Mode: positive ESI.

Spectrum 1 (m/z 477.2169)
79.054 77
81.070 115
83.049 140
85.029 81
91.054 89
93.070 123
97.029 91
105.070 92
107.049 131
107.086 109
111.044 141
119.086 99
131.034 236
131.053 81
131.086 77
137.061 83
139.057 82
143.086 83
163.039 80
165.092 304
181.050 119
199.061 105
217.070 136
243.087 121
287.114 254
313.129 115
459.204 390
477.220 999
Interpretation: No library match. No confident formula. Fragments with one fitting formula: 165.092 C10H13O2+, 143.086 C11H11+, 131.086 C10H11+, 119.086 C9H11+, 111.044 C6H7O2+, 107.086 C8H11+, 107.049 C7H7O+, 105.070 C8H9+, 97.029 C5H5O2+, 93.070 C7H9+, 91.054 C7H7+, 85.029 C4H5O2+, 83.049 C5H7O+, 81.070 C6H9+, 79.054 C6H7+. tR 58 s.

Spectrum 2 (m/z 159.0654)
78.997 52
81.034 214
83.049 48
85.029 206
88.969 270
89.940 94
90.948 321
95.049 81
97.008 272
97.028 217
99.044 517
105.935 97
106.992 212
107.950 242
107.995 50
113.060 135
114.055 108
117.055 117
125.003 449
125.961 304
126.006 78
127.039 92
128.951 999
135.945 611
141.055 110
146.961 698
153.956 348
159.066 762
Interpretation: Composition C7H11O4+; not identified further. Possibly formed in the source. Some main peaks are unassigned, so the spectrum may be mixed. tR 92 s.

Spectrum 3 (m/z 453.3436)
83.049 13
100.112 359 C6H14N+
110.060 30
111.044 12
136.076 14
137.061 15
209.165 218 C12H21N2O+
227.176 999 C12H23N2O2+
253.120 14
281.115 13
297.112 14
313.111 15
329.106 13
343.122 15
371.113 17
372.110 14
375.115 16
389.132 48
390.121 15
393.126 16
403.111 13
417.125 42
418.114 30
421.122 30
435.130 93
435.187 36
436.123 15
436.175 18
Interpretation: Ion formula probably C24H45N4O4+. A better scan would help confirm this. Confidence 0.79. tR 178 s.

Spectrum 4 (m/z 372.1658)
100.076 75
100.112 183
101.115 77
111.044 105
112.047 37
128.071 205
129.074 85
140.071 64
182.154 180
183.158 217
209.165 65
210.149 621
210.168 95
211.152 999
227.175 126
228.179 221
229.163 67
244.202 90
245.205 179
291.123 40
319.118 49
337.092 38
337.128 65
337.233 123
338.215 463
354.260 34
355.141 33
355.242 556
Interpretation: Composition C17H26NO8+; not identified further. A better scan would help confirm this. tR 202 s.

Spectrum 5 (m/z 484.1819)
109.065 234 C7H9O+
227.107 248 C15H15O2+
239.107 253 C16H15O2+
267.102 240
281.117 249
283.096 241
297.112 274
311.127 282 C19H19O4+
315.123 271 C18H19O5+
325.107 263 C19H17O5+
329.102 260
339.122 244 C20H19O5+
341.138 253 C20H21O5+
343.117 345 C19H19O6+
357.134 432 C20H21O6+
367.156 251
371.111 367 C20H19O7+
385.125 464
389.123 378 C20H21O8+ (C2H9NO3 lost)
403.137 627 C21H23O8+ (CH7NO3 lost)
417.118 299 C21H21O9+ (CH9NO2 lost)
421.153 277
431.125 607
431.187 314
447.346 269
449.141 999
466.167 243
467.155 543 C22H27O11+ (NH3 lost)
Interpretation: Ion C22H30NO11+, likely [M+NH4]+ of C22H26O11; structure open. Confidence 0.87. tR 255 s.

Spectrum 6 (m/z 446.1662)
231.102 469 C14H15O3+
259.096 471
273.112 472 C16H17O4+
287.092 478 C16H15O5+
287.127 560 C17H19O4+
291.123 483 C16H19O5+
301.107 470 C17H17O5+
305.103 550 C16H17O6+
315.122 625 C18H19O5+
319.117 544 C17H19O6+
333.096 646 C17H17O7+
333.134 648 C18H21O6+
337.128 419 C17H21O7+
347.112 522 C18H19O7+ (CH9NO4 lost)
347.150 659
351.107 747 C17H19O8+ (C2H9NO3 lost)
351.144 473 C18H23O7+ (CH5NO4 lost)
361.129 422
365.123 846 C18H21O8+ (CH7NO3 lost)
365.160 617
375.146 676
379.098 557
379.143 443
383.131 661
393.116 695 C19H21O9+ (2 H2O + NH3 lost)
393.155 999
411.118 871
411.175 809
Interpretation: Ion C19H28NO11+, likely [M+NH4]+ of C19H24O11; structure open. Confidence 0.86. tR 276 s.

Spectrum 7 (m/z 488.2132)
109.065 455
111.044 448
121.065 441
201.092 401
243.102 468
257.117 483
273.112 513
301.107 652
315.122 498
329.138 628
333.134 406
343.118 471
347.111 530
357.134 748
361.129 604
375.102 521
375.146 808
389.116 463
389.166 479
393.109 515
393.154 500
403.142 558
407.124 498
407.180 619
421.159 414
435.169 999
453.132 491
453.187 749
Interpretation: Composition C22H34NO11+; not identified further. tR 304 s.

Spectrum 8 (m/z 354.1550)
159.117 196 C12H15+
173.096 185 C12H13O+
175.112 255 C12H15O+
193.122 145 C12H17O2+
203.106 252 C13H15O2+
221.117 149 C13H17O3+
231.102 279 C14H15O3+
231.137 172 C15H19O2+
233.118 145 C14H17O3+
245.154 248 C16H21O2+
249.112 159 C14H17O4+
259.096 226 C15H15O4+ (C2H9NO3 lost)
259.133 311 C16H19O3+ (CH5NO4 lost)
262.108 176 C14H16NO4+ (C3H8O3 lost)
273.148 447
277.107 820 C15H17O5+ (C2H7NO2 lost)
277.143 167 C16H21O4+ (CH3NO3 lost)
287.127 144
291.122 206 C16H19O5+ (CH5NO2 lost)
291.158 419
301.143 394
305.138 268
309.133 421 C16H21O6+ (CH3NO lost)
319.154 999
322.129 207 C16H20NO6+ (CH4O lost)
323.113 478 C16H19O7+ (CH5N lost)
337.127 968 C17H21O7+ (NH3 lost)
337.165 703
Interpretation: Composition C17H24NO7+; not identified further. Confidence 1.00. tR 398 s.

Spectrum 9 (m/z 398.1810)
215.107 333 C14H15O2+
229.122 344 C15H17O2+
243.138 372 C16H19O2+
257.117 386 C16H17O3+
257.154 274 C17H21O2+
271.133 346 C17H19O3+
275.128 422 C16H19O4+
285.112 277 C17H17O4+
285.148 506 C18H21O3+
289.143 350 C17H21O4+
303.122 688 C17H19O5+ (C2H9NO3 lost)
303.159 540 C18H23O4+ (CH5NO4 lost)
313.143 273
317.138 426 C18H21O5+ (CH7NO3 lost)
317.175 622
321.133 421 C17H21O6+ (C2H7NO2 lost)
321.170 341 C18H25O5+ (CH3NO3 lost)
331.117 505 C18H19O6+ (CH9NO2 lost)
331.154 367
335.148 710 C18H23O6+ (CH5NO2 lost)
335.186 320
345.170 652
349.128 493 C18H21O7+ (CH7NO lost)
349.166 329
363.143 938 C19H23O7+ (H2O + NH3 lost)
363.181 999
381.154 902 C19H25O8+ (NH3 lost)
381.192 510
Interpretation: Ion C19H28NO8+, likely [M+NH4]+ of C19H24O8; structure open. Confidence 0.96. tR 408 s.

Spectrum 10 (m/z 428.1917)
227.108 374 C15H15O2+
229.122 367 C15H17O2+
259.132 397 C16H19O3+
273.115 406
273.145 351
287.128 479 C17H19O4+
287.163 444 C18H23O3+
301.107 385 C17H17O5+
301.143 435 C18H21O4+
305.138 384 C17H21O5+
315.122 533 C18H19O5+
315.159 705 C19H23O4+
319.154 409 C18H23O5+
333.133 662 C18H21O6+ (C2H9NO3 lost)
333.170 617 C19H25O5+ (CH5NO4 lost)
343.154 590
347.149 505 C19H23O6+ (CH7NO3 lost)
347.186 597
351.144 432 C18H23O7+ (C2H7NO2 lost)
361.127 504 C19H21O7+ (CH9NO2 lost)
361.166 559
365.159 581 C19H25O7+ (CH5NO2 lost)
375.182 719
379.138 595 C19H23O8+ (CH7NO lost)
379.176 547
393.153 880 C20H25O8+ (H2O + NH3 lost)
393.192 999
411.157 487
Interpretation: Ion C20H30NO9+, likely [M+NH4]+ of C20H26O9; structure open. Confidence 0.96. tR 416 s.

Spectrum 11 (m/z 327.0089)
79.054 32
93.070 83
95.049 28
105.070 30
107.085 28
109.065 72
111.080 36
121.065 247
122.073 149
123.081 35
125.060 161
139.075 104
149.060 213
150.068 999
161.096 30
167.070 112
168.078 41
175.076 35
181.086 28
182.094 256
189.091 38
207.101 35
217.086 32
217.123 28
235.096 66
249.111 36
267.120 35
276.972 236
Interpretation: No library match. Candidate ion formulas, none certain: C11H12BrN4O3+ (score 0.10, explains 77%). Fragments with one fitting formula: 125.060 C7H9O2+, 121.065 C8H9O+, 109.065 C7H9O+, 93.070 C7H9+. tR 459 s.

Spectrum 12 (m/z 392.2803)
81.070 276 C6H9+
87.044 427 C4H7O2+
95.086 371 C7H11+
107.086 286 C8H11+
109.101 242 C8H13+
114.055 314 C5H8NO2+
121.101 252 C9H13+
132.066 557 C5H10NO3+
133.101 201 C10H13+
145.101 197 C11H13+
149.023 207 C8H5O3+
223.112 217
255.138 259
265.121 243
283.169 210
297.148 390
297.184 243 C20H25O2+ (C3H13NO2 lost)
315.159 290
324.253 999 C19H34NO3+ (C4H4O lost)
329.174 225
339.196 233
343.155 319
357.173 326
357.209 515
360.188 284
374.273 439
375.179 412
375.224 309
Interpretation: Ion C23H38NO4+, likely [M+H]+ of C23H37NO4; structure open. A better scan would help confirm this. Confidence 0.81. tR 564 s.

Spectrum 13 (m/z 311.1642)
79.054 64 C6H7+
81.070 144 C6H9+
83.049 68 C5H7O+
93.070 150 C7H9+
95.049 64 C6H7O+
95.086 89 C7H11+
105.070 71 C8H9+
107.086 116 C8H11+
109.101 75 C8H13+
111.080 75 C7H11O+
113.096 77 C7H13O+
119.086 133 C9H11+
121.101 317 C9H13+
123.080 95 C8H11O+
133.101 77 C10H13+
145.101 106 C11H13+
159.117 96 C12H15+
173.097 62 C12H13O+
173.132 88 C13H17+
201.127 113 C14H17O+
209.134 97 C16H17+
219.138 91 C14H19O2+ (C6H4O lost)
233.154 67
237.128 999 C17H17O+ (C3H6O2 lost)
247.133 74 C15H19O3+ (C5H4 lost)
251.144 117
279.137 356 C19H19O2+ (CH4O lost)
311.164 334 C20H23O3+ (precursor)
Interpretation: Composition C20H23O3+; not identified further. A better scan would help confirm this. Confidence 0.97. tR 580 s.

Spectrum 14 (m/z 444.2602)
95.086 92 C7H11+
105.070 93 C8H9+
121.101 87 C9H13+
123.044 162 C7H7O2+
137.060 93 C8H9O2+
159.065 126 C7H11O4+
211.112 171 C15H15O+
212.973 93
225.128 213 C16H17O+
229.123 108 C15H17O2+
235.114 170
239.107 176 C16H15O2+
243.139 185 C16H19O2+
253.122 446
257.154 105
271.133 545
281.117 303
285.149 365
289.142 125
299.128 504
303.159 300
313.144 523 C19H21O4+
317.175 94 C19H25O4+
331.154 750 C19H23O5+
335.186 150 C19H27O5+
345.171 190 C20H25O5+ (C2H13NO3 lost)
363.181 999 C20H27O6+ (C2H11NO2 lost)
395.207 169 C21H31O7+ (CH7NO lost)
Interpretation: Ion formula probably C22H38NO8+. This ion alone may not settle the call. Confidence 0.61. tR 586 s.

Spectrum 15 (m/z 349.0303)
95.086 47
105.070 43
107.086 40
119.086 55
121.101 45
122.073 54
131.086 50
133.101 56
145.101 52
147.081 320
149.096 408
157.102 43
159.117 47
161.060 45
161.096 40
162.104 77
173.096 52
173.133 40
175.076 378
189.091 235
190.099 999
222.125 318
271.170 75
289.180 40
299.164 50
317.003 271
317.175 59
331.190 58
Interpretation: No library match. No confident formula. Precursor loses CH4O to 317.003. Fragments with one fitting formula: 145.101 C11H13+, 133.101 C10H13+, 119.086 C9H11+. tR 587 s.

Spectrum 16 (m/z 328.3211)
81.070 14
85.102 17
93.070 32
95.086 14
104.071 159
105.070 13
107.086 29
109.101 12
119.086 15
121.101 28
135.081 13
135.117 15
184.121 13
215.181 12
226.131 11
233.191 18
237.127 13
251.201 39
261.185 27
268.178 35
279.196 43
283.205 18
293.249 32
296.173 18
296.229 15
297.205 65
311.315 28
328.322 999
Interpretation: Composition C20H42NO2+; not identified further. tR 627 s.

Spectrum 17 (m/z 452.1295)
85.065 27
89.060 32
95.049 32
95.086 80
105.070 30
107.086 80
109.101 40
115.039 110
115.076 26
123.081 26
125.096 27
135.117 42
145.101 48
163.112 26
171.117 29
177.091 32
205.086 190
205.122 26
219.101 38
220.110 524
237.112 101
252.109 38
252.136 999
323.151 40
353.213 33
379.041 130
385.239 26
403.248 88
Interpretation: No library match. Candidate ion formulas, none certain: C19H22N3O10+ (score 0.34, explains 89%). Fragments with one fitting formula: 115.039 C5H7O3+, 107.086 C8H11+, 95.086 C7H11+. tR 642 s.

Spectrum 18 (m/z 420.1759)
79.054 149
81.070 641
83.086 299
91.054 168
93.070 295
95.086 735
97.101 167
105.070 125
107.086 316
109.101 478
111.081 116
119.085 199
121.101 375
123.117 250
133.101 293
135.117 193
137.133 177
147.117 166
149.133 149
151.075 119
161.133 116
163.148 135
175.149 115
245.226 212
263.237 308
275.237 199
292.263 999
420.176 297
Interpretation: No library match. No confident formula. Fragments with one fitting formula: 163.148 C12H19+, 161.133 C12H17+, 149.133 C11H17+, 147.117 C11H15+, 137.133 C10H17+, 135.117 C10H15+, 133.101 C10H13+, 123.117 C9H15+, 121.101 C9H13+, 119.085 C9H11+, 111.081 C7H11O+, 109.101 C8H13+, 107.086 C8H11+, 105.070 C8H9+, 97.101 C7H13+, 95.086 C7H11+, 93.070 C7H9+, 91.054 C7H7+, 83.086 C6H11+, 81.070 C6H9+, 79.054 C6H7+. tR 648 s.

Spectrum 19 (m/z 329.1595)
81.070 772 C6H9+
93.070 258 C7H9+
95.086 701 C7H11+
97.101 183 C7H13+
107.086 296 C8H11+
109.101 395 C8H13+
119.086 208 C9H11+
121.101 453 C9H13+
123.117 260 C9H15+
133.101 167 C10H13+
135.117 280 C10H15+
137.132 171 C10H17+
145.101 185 C11H13+
149.096 196 C10H13O+
159.117 195 C12H15+
161.096 153 C11H13O+
173.133 185 C13H17+
187.112 146 C13H15O+
243.211 170
251.180 639
255.174 168
261.221 375
269.155 157
269.190 344
279.232 747
293.247 244
297.149 315
297.185 999
Interpretation: Ion formula probably C16H25O7+. This spectrum alone may not be enough to confirm it. Confidence 0.55. tR 649 s.

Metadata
Source given for the study: environmental samples
Acquired on: Q Exactive
Study design: Dissolved organic matter was collected from the Eastern Tropical North Pacific oxygen minimum zone on cruises, plus Station M and GOSHIP samples. The design covers depth profiles, OMZ, oxycline and surface waters, and incubation experiments.
Extract: solid phase extraction (PPL), methanol
Method: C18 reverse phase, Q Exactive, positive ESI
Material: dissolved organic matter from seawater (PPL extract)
Project: Lab ETNP 2017 and 2018
Repository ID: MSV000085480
